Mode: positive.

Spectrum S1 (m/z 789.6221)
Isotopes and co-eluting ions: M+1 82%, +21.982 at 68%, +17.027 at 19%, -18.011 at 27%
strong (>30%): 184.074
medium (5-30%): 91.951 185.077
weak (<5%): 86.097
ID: Probably PC 36:1, C44H86NO8P, as [M+H]+. The selected precursor is its M+1 isotope peak. Eluted at 16.0 min. Energy setting: 27.5.

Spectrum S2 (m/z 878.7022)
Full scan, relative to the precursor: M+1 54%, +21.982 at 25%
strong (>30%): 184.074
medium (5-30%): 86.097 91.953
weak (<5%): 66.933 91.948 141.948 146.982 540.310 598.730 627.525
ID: Likely formula C52H96NO7P ([M+H]+, ion C52H97NO7P+). Eluted at 15.8 min. Energy setting: 27.5.
Annotated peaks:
  184.074 C5H15NO4P+
  86.097 C5H12N+

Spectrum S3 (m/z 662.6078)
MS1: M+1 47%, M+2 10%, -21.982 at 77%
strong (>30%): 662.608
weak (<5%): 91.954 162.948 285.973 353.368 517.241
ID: The ion is C40H81NNaO4+. Another ion of the same compound would help confirm this. Eluted at 15.9 min. Energy setting: 27.5.

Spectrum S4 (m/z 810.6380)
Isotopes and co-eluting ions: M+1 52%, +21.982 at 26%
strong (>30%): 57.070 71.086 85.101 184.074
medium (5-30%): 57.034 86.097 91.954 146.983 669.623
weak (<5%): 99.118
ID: Tentative composition C47H89NO7P+. Eluted at 16.2 min. Energy setting: 27.5.
Annotated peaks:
  669.623 C45H81O3+
  184.074 C5H15NO4P+
  99.118 C7H15+
  86.097 C5H12N+
  85.101 C6H13+
  71.086 C5H11+
  57.070 C4H9+
  57.034 C3H5O+

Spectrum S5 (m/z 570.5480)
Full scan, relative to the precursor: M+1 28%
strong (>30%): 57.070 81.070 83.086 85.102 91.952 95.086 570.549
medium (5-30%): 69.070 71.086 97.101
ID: Low-mass fragments fit 97.101 C7H13+, 95.086 C7H11+, 85.102 C6H13+, 83.086 C6H11+, 81.070 C6H9+, 71.086 C5H11+, 69.070 C5H9+, 57.070 C4H9+. Eluted at 15.9 min. Energy setting: 27.5.

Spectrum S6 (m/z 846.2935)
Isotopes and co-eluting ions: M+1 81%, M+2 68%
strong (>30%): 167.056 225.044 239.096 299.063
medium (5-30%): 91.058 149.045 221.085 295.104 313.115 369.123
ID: Reads as siloxane background ion. Eluted at 16.2 min. Energy setting: 27.5.

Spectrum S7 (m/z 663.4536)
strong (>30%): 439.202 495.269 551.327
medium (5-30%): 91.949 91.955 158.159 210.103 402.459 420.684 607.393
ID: Likely Tris(2,4-di-tert-butylphenyl)phosphate, CC(C)(C)c1ccc(OP(=O)(Oc2ccc(C(C)(C)C)cc2C(C)(C)C)Oc2ccc(C(C)(C)C)cc2C(C)(C)C)c(C(C)(C)C)c1 (C42H63O4P, [M+H]+). The spectrum may be mixed. Eluted at 16.0 min. Energy setting: 27.5.
Candidates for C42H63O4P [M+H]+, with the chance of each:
  Tris(2,4-di-tert-butylphenyl)phosphate, CC(C)(C)c1ccc(OP(=O)(Oc2ccc(C(C)(C)C)cc2C(C)(C)C)Oc2ccc(C(C)(C)C)cc2C(C)(C)C)c(C(C)(C)C)c1 (0.75)
  tris(3,5-ditert-butylphenyl) phosphate, CC(C)(C)c1cc(OP(=O)(Oc2cc(C(C)(C)C)cc(C(C)(C)C)c2)Oc2cc(C(C)(C)C)cc(C(C)(C)C)c2)cc(C(C)(C)C)c1 (0.04)
  other (0.21)
Annotated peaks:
  607.393 C38H56O4P+ (loss of C4H8)
  551.327 C34H48O4P+
  495.269 C30H40O4P+
  439.202 C26H32O4P+

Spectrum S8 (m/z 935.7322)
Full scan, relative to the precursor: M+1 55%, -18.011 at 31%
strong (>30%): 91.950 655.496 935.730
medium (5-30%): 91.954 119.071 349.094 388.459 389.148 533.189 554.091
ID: Tentative composition C57H100NaO8+. A better scan would help confirm this. Eluted at 15.9 min. Energy setting: 27.5.

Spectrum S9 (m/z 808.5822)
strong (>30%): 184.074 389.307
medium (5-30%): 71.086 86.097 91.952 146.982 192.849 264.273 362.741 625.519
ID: The ion is C46H83NO8P+. A better scan would help confirm this. The spectrum may be mixed. Eluted at 16.0 min. Energy setting: 27.5.
Annotated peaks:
  389.307 C25H41O3+
  184.074 C5H15NO4P+
  86.097 C5H12N+
  71.086 C5H11+

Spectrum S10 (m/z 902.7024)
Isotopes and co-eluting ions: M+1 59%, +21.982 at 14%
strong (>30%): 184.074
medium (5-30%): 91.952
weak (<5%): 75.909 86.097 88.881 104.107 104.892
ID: Likely formula C54H96NO7P ([M+H]+, ion C54H97NO7P+). Eluted at 15.9 min. Energy setting: 27.5.
Annotated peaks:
  184.074 C5H15NO4P+
  86.097 C5H12N+

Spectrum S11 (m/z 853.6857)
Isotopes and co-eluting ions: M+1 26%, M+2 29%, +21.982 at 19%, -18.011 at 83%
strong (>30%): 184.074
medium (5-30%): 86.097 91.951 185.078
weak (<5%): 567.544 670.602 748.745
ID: Probably PC O-42:4, C50H94NO7P, as [M+H]+. The selected precursor is its M+1 isotope peak. Eluted at 16.1 min. Energy setting: 27.5.

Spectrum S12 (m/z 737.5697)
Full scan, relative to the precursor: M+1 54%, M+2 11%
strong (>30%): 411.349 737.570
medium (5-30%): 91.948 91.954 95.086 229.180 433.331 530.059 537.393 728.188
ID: The ion is C45H78NaO6+. Another ion of the same compound would help confirm this. Eluted at 16.2 min. Energy setting: 27.5.

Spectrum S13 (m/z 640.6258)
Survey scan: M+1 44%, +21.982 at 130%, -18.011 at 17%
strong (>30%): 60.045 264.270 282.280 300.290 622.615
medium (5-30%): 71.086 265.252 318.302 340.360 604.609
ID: Tentatively the lipid Cer 40:0;O3 (C40H81NO4, [M+H]+). Eluted at 15.9 min. Energy setting: 27.5.
Annotated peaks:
  622.615 C40H80NO3+ (loss of H2O)
  604.609 C40H78NO2+ (loss of 2 H2O)
  340.360 C22H46NO+
  318.302 C18H40NO3+
  300.290 C18H38NO2+
  282.280 C18H36NO+
  265.252 C18H33O+
  264.270 C18H34N+
  71.086 C5H11+
  60.045 C2H6NO+

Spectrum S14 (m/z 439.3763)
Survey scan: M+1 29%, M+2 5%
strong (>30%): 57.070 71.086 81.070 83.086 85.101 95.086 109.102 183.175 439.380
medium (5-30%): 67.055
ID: The ion is C27H51O4+. Eluted at 16.3 min. Energy setting: 27.5.
Annotated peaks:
  439.380 C27H51O4+ precursor
  183.175 C12H23O+
  109.102 C8H13+
  95.086 C7H11+
  85.101 C6H13+
  83.086 C6H11+
  81.070 C6H9+
  71.086 C5H11+
  67.055 C5H7+
  57.070 C4H9+

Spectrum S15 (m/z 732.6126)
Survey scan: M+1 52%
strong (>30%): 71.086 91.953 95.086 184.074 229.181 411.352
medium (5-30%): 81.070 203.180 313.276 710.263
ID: Low-mass fragments fit 95.086 C7H11+, 81.070 C6H9+, 71.086 C5H11+. Eluted at 16.3 min. Energy setting: 27.5.

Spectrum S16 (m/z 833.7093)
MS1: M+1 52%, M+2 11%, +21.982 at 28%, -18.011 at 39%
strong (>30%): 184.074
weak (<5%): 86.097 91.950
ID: Likely formula C47H97N2O7P ([M+H]+, ion C47H98N2O7P+). Eluted at 16.0 min. Energy setting: 27.5.
Annotated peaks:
  184.074 C5H15NO4P+
  86.097 C5H12N+

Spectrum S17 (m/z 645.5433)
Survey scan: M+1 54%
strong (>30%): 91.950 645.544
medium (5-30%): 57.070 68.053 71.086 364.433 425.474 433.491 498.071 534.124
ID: Low-mass fragments fit 71.086 C5H11+, 57.070 C4H9+. Eluted at 16.2 min. Energy setting: 27.5.

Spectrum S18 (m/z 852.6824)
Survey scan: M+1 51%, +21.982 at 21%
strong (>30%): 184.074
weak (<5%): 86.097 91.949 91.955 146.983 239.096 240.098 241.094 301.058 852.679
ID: Probably PC O-42:4, C50H94NO7P, as [M+H]+. Eluted at 16.1 min. Energy setting: 27.5.
Annotated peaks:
  852.679 C50H95NO7P+ precursor
  184.074 C5H15NO4P+

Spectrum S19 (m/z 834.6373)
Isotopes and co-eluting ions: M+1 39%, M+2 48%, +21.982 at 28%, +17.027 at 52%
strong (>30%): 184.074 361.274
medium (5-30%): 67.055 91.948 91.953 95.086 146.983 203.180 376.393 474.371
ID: Tentative composition C49H89NO7P+. Eluted at 16.2 min. Energy setting: 27.5.
Annotated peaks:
  474.371 C26H53NO4P+
  376.393 C26H50N+
  361.274 C23H37O3+
  203.180 C15H23+
  184.074 C5H15NO4P+
  95.086 C7H11+
  67.055 C5H7+

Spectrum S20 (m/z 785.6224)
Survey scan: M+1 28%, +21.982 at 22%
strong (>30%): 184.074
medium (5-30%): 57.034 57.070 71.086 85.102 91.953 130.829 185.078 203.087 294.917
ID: Low-mass fragments fit 85.102 C6H13+, 71.086 C5H11+, 57.070 C4H9+, 57.034 C3H5O+. Eluted at 16.3 min. Energy setting: 27.5.

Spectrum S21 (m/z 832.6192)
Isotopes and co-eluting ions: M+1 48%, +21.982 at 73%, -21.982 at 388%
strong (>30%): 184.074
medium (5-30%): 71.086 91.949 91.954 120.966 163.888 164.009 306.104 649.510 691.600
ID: The ion is C49H87NO7P+. A better scan would help confirm this. Eluted at 16.2 min. Energy setting: 27.5.
Annotated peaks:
  184.074 C5H15NO4P+
  71.086 C5H11+

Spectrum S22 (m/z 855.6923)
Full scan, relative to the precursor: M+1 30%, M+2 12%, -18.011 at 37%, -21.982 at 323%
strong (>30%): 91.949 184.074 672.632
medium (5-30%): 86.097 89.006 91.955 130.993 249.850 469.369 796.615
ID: Probably SM 42:0;O3, C47H97N2O7P, as [M+Na]+. Another ion of the same compound would help confirm this. Eluted at 16.1 min. Energy setting: 27.5.
Annotated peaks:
  86.097 C5H12N+

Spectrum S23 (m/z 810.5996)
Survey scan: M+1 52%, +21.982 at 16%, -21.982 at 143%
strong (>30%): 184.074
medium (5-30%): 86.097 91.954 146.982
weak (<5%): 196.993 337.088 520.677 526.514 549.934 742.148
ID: Likely formula C46H84NO8P ([M+H]+, ion C46H85NO8P+). Eluted at 16.1 min. Energy setting: 27.5.
Annotated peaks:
  184.074 C5H15NO4P+
  86.097 C5H12N+

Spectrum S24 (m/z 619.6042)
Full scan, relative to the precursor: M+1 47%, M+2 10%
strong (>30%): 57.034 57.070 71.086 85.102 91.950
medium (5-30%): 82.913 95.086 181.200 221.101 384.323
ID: Tentative formulas, best first: C41H79O3+ (score 0.69, explains 62%). The first would be C41H78O3 as [M+H]+. Assuming C41H79O3+: peaks explained: 95.086 C7H11+, 85.102 C6H13+, 71.086 C5H11+, 57.070 C4H9+, 57.034 C3H5O+. Eluted at 15.8 min. Energy setting: 27.5.

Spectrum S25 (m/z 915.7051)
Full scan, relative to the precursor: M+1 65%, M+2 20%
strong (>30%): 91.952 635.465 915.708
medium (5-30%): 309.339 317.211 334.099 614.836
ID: Tentative composition C57H96NaO7+. Eluted at 16.3 min. Energy setting: 27.5.

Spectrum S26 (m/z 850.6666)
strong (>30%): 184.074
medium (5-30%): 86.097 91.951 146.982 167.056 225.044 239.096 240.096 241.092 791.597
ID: Tentative composition C48H94NNaO7P+. Another ion of the same compound would help confirm this. The spectrum may be mixed. Eluted at 16.2 min. Energy setting: 27.5.
Annotated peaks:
  791.597 C45H85NaO7P+ (loss of C3H9N)
  146.982 C2H5NaO4P+
  86.097 C5H12N+

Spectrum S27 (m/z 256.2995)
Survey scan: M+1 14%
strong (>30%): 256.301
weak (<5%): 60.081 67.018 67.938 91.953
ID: The ion is C17H38N+. Eluted at 16.0 min. Energy setting: 27.5.

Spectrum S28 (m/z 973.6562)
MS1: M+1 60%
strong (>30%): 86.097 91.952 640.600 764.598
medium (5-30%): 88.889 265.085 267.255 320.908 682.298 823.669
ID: Low-mass fragments fit 86.097 C5H12N+. Often a marker: 86.097 (leucine or isoleucine immonium); isomers are possible. Eluted at 16.0 min. Energy setting: 27.5.

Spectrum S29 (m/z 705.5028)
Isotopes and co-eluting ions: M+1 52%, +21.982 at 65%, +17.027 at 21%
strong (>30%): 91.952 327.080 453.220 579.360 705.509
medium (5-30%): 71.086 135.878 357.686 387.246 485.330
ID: Low-mass fragments fit 71.086 C5H11+. Eluted at 15.8 min. Energy setting: 27.5.

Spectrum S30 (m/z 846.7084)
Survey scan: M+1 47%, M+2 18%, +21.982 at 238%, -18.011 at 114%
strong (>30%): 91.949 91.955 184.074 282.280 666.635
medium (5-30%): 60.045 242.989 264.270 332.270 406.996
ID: Reads as siloxane background ion. A better scan would help confirm this. Eluted at 16.0 min. Energy setting: 27.5.

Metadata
Acquired on: Thermo Q Exactive Orbitrap
Run type: pooled QC
This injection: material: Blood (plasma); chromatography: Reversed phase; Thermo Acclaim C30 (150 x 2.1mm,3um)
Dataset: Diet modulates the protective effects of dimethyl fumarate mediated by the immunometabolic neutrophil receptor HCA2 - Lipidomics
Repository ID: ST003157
